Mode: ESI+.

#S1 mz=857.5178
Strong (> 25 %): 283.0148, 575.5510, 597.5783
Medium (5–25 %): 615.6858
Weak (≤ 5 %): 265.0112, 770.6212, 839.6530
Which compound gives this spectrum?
Tentative composition C43H79NaO13P+. Elutes at 42.8 min.

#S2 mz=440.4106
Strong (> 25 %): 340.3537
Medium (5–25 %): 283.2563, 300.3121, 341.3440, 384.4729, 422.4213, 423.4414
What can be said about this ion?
The ion is C27H54NO3+. This scan alone may not settle the call. Much of the strong signal is not assigned to this ion. Elutes at 42.9 min.

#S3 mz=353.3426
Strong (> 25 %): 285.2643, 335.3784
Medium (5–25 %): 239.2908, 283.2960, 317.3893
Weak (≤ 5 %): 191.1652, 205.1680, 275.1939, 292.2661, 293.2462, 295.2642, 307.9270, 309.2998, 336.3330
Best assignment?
Tentative composition C23H45O2+. This scan alone may not settle the call. Much of the strong signal is not assigned to this ion. Elutes at 43.2 min.

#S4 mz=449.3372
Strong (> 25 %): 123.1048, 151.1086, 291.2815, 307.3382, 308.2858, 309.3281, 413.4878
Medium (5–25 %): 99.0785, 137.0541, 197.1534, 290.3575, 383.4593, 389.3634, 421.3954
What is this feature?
Tentative composition C26H45N2O4+. This scan alone may not settle the call. Elutes at 43.3 min.

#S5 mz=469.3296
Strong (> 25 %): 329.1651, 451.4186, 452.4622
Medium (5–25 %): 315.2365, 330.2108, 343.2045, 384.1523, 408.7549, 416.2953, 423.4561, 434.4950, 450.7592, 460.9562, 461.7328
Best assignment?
Tentative composition C28H46NaO4+. Another ion of the same compound would help confirm this. Much of the strong signal is not assigned to this ion. Elutes at 43.3 min.

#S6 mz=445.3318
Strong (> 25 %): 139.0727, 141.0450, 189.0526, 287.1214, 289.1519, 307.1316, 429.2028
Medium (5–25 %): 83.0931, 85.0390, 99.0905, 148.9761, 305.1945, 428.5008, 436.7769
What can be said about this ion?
Tentative composition C28H45O4+. This scan alone may not settle the call. Much of the strong signal is not assigned to this ion. Elutes at 43.3 min.

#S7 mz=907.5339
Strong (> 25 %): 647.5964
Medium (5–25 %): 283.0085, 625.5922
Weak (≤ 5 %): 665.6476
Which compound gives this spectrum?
Likely formula C47H81O13P ([M+Na]+, ion C47H81NaO13P+). This scan alone may not settle the call. Elutes at 43.4 min.
Peaks: 283.0085 = C11H7O9+ | 647.5964 = C42H79O4+

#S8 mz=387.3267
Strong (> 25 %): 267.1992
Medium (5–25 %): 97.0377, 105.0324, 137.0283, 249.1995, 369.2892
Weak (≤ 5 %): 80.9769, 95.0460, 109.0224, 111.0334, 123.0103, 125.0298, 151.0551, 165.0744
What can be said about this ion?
The ion is C26H43O2+. This scan alone may not settle the call. Much of the strong signal is not assigned to this ion. Elutes at 43.5 min.

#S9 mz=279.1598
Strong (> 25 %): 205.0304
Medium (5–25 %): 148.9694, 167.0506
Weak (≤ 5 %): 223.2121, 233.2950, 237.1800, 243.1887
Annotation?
The ion is C16H23O4+. This scan alone may not settle the call. Much of the strong signal is not assigned to this ion. Elutes at 43.6 min.

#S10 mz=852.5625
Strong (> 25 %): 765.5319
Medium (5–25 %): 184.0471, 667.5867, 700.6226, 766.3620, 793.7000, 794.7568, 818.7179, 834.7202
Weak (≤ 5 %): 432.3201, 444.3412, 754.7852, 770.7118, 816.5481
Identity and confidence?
Tentative composition C43H83NO13P+. Another ion of the same compound would help confirm this. Elutes at 43.7 min.

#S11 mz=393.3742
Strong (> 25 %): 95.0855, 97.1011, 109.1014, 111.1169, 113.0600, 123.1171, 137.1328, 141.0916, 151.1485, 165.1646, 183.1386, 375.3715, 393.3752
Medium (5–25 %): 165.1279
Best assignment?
Tentative composition C26H49O2+. Elutes at 43.7 min.
Peaks: 95.0855 = C7H11+ | 97.1011 = C7H13+ | 109.1014 = C8H13+ | 111.1169 = C8H15+ | 113.0600 = C6H9O2+ | 123.1171 = C9H15+ | 137.1328 = C10H17+ | 141.0916 = C8H13O2+ | 151.1485 = C11H19+ | 165.1279 = C11H17O+ | 165.1646 = C12H21+ | 183.1386 = C11H19O2+ | 393.3752 = C26H49O2+ precursor

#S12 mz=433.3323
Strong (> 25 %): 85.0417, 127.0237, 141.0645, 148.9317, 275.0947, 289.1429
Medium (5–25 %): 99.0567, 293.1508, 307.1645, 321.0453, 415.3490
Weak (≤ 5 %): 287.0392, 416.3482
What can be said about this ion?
Tentative composition C27H45O4+. This scan alone may not settle the call. Much of the strong signal is not assigned to this ion. Elutes at 43.8 min.

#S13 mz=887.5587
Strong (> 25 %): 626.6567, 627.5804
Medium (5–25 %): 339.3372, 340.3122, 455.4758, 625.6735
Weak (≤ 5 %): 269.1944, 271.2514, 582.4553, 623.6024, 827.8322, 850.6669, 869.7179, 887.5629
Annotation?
Tentative composition C47H82O13P+. What was isolated is the M+2 isotope of that ion. Elutes at 43.8 min.

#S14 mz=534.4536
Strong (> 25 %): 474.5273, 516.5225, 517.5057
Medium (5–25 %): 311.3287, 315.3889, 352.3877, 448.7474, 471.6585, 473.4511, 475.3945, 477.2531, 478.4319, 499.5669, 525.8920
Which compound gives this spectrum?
Tentative composition C33H60NO4+. This scan alone may not settle the call. Much of the strong signal is not assigned to this ion. Elutes at 43.8 min.

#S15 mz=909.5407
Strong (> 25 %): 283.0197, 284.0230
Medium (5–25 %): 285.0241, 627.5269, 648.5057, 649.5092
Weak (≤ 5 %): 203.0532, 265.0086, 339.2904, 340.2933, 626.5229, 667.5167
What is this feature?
Tentatively the lipid PI 38:5 (C47H81O13P, [M+Na]+). What was isolated is the M+2 isotope of that ion. Elutes at 43.8 min.

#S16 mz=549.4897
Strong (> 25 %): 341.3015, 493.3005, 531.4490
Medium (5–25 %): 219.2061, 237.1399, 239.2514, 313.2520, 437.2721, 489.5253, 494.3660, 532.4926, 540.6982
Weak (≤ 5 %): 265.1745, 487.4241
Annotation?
Tentative composition C35H65O4+. This scan alone may not settle the call. Much of the strong signal is not assigned to this ion. Elutes at 44.0 min.

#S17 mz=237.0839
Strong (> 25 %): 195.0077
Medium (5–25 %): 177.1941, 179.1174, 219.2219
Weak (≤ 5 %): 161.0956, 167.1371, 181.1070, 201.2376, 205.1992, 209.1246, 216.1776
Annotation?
Probably not a sample metabolite as such: calcium adduct ion, CaC8H21O3S+. This scan alone may not settle the call. Elutes at 44.0 min.

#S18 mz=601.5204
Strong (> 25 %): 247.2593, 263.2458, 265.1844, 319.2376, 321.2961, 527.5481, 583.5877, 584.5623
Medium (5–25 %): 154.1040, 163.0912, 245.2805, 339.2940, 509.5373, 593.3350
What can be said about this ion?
Tentative composition C39H69O4+. This scan alone may not settle the call. Much of the strong signal is not assigned to this ion. Elutes at 44.2 min.

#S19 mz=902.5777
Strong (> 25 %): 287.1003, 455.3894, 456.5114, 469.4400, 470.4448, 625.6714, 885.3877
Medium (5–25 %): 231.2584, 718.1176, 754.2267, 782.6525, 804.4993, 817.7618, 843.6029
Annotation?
Tentative composition C47H85NO13P+. Another ion of the same compound would help confirm this. Elutes at 44.2 min.

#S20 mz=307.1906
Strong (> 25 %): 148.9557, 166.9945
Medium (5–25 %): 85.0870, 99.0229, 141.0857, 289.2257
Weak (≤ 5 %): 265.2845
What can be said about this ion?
The ion is C18H27O4+. This scan alone may not settle the call. Much of the strong signal is not assigned to this ion. Elutes at 44.3 min.

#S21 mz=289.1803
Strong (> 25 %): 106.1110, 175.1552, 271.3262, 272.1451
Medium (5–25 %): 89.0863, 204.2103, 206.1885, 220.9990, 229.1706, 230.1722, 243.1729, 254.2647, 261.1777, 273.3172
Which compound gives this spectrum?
Tentative composition C18H25O3+. Another ion of the same compound would help confirm this. Much of the strong signal is not assigned to this ion. Elutes at 44.4 min.

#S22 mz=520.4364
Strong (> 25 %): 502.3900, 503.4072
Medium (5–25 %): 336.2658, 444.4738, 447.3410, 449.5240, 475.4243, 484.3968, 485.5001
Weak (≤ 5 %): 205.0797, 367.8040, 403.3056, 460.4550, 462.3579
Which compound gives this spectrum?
Tentative composition C32H58NO4+. This scan alone may not settle the call. Elutes at 44.5 min.

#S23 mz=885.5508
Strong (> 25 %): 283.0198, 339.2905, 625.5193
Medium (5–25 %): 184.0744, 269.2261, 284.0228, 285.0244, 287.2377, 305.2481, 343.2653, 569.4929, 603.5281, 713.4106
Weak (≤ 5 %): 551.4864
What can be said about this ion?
Tentative composition C47H82O13P+. Elutes at 44.5 min.
Peaks: 269.2261 = C20H29+ | 287.2377 = C20H31O+ | 305.2481 = C20H33O2+ | 339.2905 = C21H39O3+ | 569.4929 = C38H65O3+

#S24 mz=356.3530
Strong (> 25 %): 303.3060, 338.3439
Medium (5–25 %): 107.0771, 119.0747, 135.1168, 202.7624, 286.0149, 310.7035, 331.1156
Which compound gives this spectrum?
The ion is C22H46NO2+. Elutes at 44.5 min.

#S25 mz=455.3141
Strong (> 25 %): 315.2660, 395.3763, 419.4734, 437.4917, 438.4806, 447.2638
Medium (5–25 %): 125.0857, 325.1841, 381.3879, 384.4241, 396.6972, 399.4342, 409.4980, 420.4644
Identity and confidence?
Tentative composition C27H44NaO4+. Another ion of the same compound would help confirm this. Much of the strong signal is not assigned to this ion. Elutes at 44.6 min.

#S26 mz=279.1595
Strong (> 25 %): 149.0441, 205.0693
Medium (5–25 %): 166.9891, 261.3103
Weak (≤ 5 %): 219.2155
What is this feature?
The ion is C16H23O4+. This scan alone may not settle the call. Much of the strong signal is not assigned to this ion. Elutes at 44.7 min.

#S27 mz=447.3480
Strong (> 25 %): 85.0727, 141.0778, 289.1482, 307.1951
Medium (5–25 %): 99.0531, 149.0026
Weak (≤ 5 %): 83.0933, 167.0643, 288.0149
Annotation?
Tentative composition C28H47O4+. Much of the strong signal is not assigned to this ion. Elutes at 44.8 min.

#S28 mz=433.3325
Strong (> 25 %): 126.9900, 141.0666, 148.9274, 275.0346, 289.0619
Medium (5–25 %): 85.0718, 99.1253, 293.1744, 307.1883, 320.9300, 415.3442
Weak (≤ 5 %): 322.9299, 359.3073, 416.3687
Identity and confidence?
Tentative composition C27H45O4+. This scan alone may not settle the call. Much of the strong signal is not assigned to this ion. Elutes at 44.8 min.

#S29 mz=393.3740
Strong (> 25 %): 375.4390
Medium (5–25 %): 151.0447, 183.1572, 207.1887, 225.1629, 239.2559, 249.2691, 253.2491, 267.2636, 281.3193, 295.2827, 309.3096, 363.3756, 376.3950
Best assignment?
Tentative composition C26H49O2+. This scan alone may not settle the call. Much of the strong signal is not assigned to this ion. Elutes at 44.9 min.

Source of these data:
Organism: Homo sapiens
Acquired on: LTQ Orbitrap Velos
Preparation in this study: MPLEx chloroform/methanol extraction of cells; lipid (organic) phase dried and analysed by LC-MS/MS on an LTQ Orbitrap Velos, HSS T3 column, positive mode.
Treatment: mock infection (no virus)
Material: primary lung fibroblasts
Time: 36 h
Method: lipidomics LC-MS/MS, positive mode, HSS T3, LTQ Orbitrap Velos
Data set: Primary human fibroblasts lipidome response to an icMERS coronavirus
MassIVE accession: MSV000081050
